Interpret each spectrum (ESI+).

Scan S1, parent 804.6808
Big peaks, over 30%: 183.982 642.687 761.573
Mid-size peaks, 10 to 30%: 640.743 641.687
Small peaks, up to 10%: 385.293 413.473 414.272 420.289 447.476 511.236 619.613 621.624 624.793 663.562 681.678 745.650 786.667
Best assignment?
Best ion formula, uncertain: C46H95NO7P+. This scan alone may not settle the call. Eluted at 61.3 min.

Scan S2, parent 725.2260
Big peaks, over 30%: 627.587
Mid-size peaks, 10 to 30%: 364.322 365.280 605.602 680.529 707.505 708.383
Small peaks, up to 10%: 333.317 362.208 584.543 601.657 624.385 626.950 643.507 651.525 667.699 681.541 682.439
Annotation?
Best ion formula, uncertain: C33H41O18+. This scan alone may not settle the call. Much of the strong signal is not assigned to this ion. Eluted at 61.3 min.

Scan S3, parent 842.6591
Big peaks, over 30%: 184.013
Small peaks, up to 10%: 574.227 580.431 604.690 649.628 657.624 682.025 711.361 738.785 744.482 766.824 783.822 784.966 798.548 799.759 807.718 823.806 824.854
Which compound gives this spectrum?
Best ion formula, uncertain: C48H93NO8P+. This scan alone may not settle the call. Estimated probability 0.77. Eluted at 61.3 min.
Peak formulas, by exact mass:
- 580.431: C30H63NO7P+

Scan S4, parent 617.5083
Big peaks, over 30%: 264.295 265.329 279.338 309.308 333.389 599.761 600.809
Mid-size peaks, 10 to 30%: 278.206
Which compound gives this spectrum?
The ion is C37H70NaO5+. This scan alone may not settle the call. Eluted at 61.4 min.

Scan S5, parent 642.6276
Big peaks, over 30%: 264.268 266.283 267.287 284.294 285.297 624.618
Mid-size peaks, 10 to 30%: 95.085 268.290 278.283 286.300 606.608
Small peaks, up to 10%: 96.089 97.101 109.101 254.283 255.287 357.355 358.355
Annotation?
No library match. No confident formula. Mass differences fit H2O to 624.618, 2 H2O to 606.608. Low-mass fragments fit 109.101 C8H13+, 97.101 C7H13+, 95.085 C7H11+. Eluted at 61.4 min.

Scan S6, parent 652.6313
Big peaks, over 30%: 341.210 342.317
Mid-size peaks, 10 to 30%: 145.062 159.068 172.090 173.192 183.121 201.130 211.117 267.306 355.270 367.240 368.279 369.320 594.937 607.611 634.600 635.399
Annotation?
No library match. No confident formula. Mass differences fit CH3NO to 607.611. Eluted at 61.4 min.

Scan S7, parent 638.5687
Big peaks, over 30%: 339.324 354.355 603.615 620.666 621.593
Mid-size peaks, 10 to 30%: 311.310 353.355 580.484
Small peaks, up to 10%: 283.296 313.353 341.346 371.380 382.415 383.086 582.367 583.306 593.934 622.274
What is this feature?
Best ion formula, uncertain: C39H76NO5+. This scan alone may not settle the call. Much of the strong signal is not assigned to this ion. Eluted at 61.5 min.

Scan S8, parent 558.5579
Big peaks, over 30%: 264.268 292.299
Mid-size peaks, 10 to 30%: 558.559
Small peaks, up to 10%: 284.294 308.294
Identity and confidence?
Ion C38H72NO+, likely [M+H-2H2O]+ of C38H75NO3; structure open. Estimated probability 0.79. Eluted at 61.5 min.
Peak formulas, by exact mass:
- 558.559: C38H72NO+ precursor
- 292.299: C20H38N+
- 264.268: C18H34N+

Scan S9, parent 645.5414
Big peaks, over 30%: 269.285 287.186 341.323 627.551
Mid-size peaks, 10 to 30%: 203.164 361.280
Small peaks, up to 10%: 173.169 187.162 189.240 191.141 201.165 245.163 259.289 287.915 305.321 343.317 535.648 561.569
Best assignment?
Best ion formula, uncertain: C41H73O5+. This scan alone may not settle the call. Eluted at 61.5 min.

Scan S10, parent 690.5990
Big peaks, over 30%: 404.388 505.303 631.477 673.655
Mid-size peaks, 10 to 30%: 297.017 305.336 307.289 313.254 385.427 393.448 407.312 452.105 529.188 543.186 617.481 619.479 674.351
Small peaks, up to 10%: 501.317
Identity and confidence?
Best ion formula, uncertain: C43H80NO5+. Eluted at 61.5 min.

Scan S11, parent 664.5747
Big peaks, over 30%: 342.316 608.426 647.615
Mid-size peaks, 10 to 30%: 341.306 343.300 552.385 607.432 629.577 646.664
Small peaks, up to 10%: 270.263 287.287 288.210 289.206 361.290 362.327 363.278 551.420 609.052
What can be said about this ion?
Best ion formula, uncertain: C41H76NO5+. The selected precursor is its M+2 isotope peak. Eluted at 61.5 min.

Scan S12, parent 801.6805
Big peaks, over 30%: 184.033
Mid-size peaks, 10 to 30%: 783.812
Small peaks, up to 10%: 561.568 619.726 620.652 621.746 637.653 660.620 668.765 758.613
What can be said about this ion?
Best ion formula, uncertain: C46H94N2O6P+. This scan alone may not settle the call. Eluted at 61.6 min.

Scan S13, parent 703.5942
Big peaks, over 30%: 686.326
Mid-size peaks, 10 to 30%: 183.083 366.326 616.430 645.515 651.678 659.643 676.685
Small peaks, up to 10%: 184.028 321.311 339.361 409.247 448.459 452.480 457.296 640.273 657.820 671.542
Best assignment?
Best ion formula, uncertain: C43H79N2O5+. Another ion of the same compound would help confirm this. Eluted at 61.6 min.

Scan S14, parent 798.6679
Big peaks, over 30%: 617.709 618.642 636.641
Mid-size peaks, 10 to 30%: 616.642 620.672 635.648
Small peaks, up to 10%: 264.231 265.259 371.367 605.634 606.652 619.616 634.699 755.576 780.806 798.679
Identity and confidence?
Best ion formula, uncertain: C47H90NO8+. The selected precursor is its M+2 isotope peak. Eluted at 61.6 min.

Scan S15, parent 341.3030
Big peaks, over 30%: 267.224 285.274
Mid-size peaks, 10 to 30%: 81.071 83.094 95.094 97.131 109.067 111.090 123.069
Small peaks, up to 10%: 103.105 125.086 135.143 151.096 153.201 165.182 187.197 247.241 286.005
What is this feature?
The ion is C21H41O3+. This scan alone may not settle the call. Much of the strong signal is not assigned to this ion. Eluted at 61.6 min.

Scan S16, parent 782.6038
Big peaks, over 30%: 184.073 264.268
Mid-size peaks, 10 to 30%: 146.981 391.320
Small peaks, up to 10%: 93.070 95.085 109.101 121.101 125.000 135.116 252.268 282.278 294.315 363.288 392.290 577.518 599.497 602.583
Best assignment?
Best ion formula, uncertain: C45H85NO7P+. Estimated probability 0.77. Eluted at 61.7 min.
Peak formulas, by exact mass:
- 577.518: C37H69O4+
- 392.290: C20H43NO4P+
- 391.320: C25H43O3+
- 294.315: C20H40N+
- 264.268: C18H34N+
- 252.268: C17H34N+
- 184.073: C5H15NO4P+
- 95.085: C7H11+

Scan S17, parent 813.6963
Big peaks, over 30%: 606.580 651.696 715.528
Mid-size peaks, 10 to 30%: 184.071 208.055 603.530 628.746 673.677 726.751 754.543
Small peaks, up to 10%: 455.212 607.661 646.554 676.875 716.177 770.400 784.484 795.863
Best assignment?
Best ion formula, uncertain: C48H94NO8+. The selected precursor is its M+1 isotope peak. Eluted at 61.8 min.

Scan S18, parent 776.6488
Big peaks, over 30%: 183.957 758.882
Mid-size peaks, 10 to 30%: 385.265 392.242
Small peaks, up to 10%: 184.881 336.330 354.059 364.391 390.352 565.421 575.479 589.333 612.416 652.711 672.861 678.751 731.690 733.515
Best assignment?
Best ion formula, uncertain: C44H91NO7P+. This scan alone may not settle the call. Eluted at 61.8 min.

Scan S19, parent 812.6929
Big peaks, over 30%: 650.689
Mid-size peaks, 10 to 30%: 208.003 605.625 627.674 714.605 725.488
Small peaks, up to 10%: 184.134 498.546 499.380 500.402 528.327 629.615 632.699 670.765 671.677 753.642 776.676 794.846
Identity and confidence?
The ion is C48H94NO8+. This scan alone may not settle the call. Estimated probability 0.93. Eluted at 61.9 min.

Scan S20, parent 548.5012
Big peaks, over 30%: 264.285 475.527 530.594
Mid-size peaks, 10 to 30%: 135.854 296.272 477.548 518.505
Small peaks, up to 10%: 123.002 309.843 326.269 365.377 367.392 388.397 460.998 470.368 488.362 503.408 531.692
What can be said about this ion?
Best ion formula, uncertain: C35H66NO3+. This scan alone may not settle the call. Much of the strong signal is not assigned to this ion. Eluted at 61.9 min.

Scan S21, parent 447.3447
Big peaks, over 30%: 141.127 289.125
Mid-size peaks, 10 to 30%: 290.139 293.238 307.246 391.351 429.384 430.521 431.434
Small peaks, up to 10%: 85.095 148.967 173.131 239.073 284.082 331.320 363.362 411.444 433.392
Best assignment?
Best ion formula, uncertain: C28H47O4+. Much of the strong signal is not assigned to this ion. Eluted at 61.9 min.

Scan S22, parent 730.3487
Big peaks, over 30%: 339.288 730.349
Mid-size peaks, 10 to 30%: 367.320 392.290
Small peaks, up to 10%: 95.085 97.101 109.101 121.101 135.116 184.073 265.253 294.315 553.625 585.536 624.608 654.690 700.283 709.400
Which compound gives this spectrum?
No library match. Ranked ion formulas (unconfirmed): C49H48NO5+ 0.09. Eluted at 62.0 min.

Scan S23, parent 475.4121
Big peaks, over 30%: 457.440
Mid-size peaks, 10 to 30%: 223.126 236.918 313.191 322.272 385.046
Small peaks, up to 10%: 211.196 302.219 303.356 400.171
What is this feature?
Best ion formula, uncertain: C31H55O3+. This scan alone may not settle the call. Much of the strong signal is not assigned to this ion. Eluted at 62.0 min.

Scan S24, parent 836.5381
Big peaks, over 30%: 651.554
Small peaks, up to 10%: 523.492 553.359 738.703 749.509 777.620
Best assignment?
The ion is C46H79NO10P+. Class: Glycerophospholipids. This scan alone may not settle the call. Estimated probability 0.97. Eluted at 62.0 min.
Peak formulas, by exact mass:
- 749.509: C43H74O8P+
- 651.554: C40H75O6+

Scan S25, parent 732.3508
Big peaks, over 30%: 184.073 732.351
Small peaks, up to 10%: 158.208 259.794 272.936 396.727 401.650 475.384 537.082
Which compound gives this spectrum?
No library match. Ranked ion formulas (unconfirmed): C36H55NNaO13+ 0.09. Eluted at 62.1 min.

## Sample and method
Source: Mus musculus
Mass spectrometer: LTQ Orbitrap Velos
Strain: C57BL/6J
Extract: MPLEx chloroform/methanol, lipid phase
Treatment: West Nile virus E218A mutant
Material: brain cortex
Method: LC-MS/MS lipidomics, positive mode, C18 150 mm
Time: 1 days
Title: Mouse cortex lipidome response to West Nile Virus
